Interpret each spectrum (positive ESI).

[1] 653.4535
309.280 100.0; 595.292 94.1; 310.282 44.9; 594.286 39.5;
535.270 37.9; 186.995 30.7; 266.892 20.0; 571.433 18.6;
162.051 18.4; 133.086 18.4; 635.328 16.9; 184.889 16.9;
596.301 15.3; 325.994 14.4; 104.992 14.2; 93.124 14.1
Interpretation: Composition C39H66KO5+; not identified further. Another ion of the same compound would help confirm this. Observed at 356 s. Energy setting: 30.

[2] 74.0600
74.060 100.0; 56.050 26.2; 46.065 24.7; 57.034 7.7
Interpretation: Mass differences fit H2O to 56.050, CO to 46.065. Likely formula C3H7NO ([M+H]+, ion C3H8NO+). (p = 0.87) The spectrum may be mixed. Observed at 357 s. Energy setting: 30.
Possible structures for C3H7NO [M+H]+ (probability): 0.37 Aminoacetone, CC(=O)CN; 0.09 Propanamide, CCC(N)=O; 0.03 2-aminoprop-2-en-1-ol, C=C(N)CO; 0.51 not listed

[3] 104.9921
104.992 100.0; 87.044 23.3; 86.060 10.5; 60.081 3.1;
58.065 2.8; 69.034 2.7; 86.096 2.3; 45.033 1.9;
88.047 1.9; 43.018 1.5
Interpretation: Unassigned. Observed at 357 s. Energy setting: 30.

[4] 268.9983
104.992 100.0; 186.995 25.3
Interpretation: Likely salt cluster ion: C6H9O6Na4+. (p = 0.97). Observed at 357 s. Energy setting: 30.

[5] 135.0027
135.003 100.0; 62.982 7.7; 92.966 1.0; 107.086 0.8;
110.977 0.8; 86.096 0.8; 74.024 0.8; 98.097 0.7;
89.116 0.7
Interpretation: No confident match or formula. Observed at 357 s. Energy setting: 30.

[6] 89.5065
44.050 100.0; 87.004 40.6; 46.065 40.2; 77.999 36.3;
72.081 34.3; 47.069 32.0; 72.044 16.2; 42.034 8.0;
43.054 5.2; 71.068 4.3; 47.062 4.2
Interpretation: Not annotated. The spectrum may be mixed. Observed at 357 s. Energy setting: 30.

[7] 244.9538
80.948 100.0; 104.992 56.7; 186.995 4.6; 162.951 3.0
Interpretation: Reads as inorganic or metal-containing ion. (p = 0.80). Observed at 357 s. Energy setting: 30.

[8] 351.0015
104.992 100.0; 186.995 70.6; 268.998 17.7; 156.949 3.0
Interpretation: Likely salt cluster ion: C8H12O8Na5+. (p = 0.97). Observed at 358 s. Energy setting: 30.

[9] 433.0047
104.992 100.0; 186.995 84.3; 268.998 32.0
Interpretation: Likely salt cluster ion: C10H15O10Na6+. (p = 0.68). Observed at 358 s. Energy setting: 30.

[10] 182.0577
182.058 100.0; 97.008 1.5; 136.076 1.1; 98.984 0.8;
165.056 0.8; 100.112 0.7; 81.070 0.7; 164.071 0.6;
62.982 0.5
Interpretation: Composition C7H13KNO2+; not identified further. Another ion of the same compound would help confirm this. Observed at 358 s. Energy setting: 30.

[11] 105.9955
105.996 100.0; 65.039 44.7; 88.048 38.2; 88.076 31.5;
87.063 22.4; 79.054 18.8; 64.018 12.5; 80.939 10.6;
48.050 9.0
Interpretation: No confident match or formula. Observed at 358 s. Energy setting: 30.

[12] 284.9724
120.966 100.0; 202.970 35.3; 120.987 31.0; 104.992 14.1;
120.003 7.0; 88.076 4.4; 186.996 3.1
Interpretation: Reads as inorganic or metal-containing ion. (p = 0.80). Observed at 359 s. Energy setting: 30.

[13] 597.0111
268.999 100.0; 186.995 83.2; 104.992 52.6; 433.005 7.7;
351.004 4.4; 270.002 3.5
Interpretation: Likely salt cluster ion: C14H21O14Na8+. (p = 0.85). Observed at 359 s. Energy setting: 30.

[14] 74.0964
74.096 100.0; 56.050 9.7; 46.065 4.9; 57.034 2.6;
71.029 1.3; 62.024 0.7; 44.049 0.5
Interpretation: Mass differences fit C2H4 to 46.065. Tentative composition C4H12N+. A better scan would help confirm this. The spectrum may be mixed. Observed at 359 s. Energy setting: 30.

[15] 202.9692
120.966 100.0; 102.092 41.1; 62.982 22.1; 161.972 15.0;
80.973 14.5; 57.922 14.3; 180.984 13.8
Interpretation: Reads as inorganic or metal-containing ion. (p = 0.80). Observed at 359 s. Energy setting: 30.

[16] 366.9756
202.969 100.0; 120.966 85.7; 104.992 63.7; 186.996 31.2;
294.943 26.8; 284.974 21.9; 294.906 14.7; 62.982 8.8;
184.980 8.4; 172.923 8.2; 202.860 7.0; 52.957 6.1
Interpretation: Likely salt cluster ion: C6H12O10PNa4+. (p = 0.93). Observed at 359 s. Energy setting: 30.

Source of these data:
Organism: Medicago sativa (alfalfa silage)
Instrument: Thermo Orbitrap Exploris 120
Sample: method: positive mode; material: alfalfa silage; treatment: Lactiplantibacillus plantarum BX62 inoculation; chromatography: Reversed phase; Phenomenex Kinetex HILIC (50 x 2.1 mm, 2.6 μm); factor: BX62 inoculation
Project: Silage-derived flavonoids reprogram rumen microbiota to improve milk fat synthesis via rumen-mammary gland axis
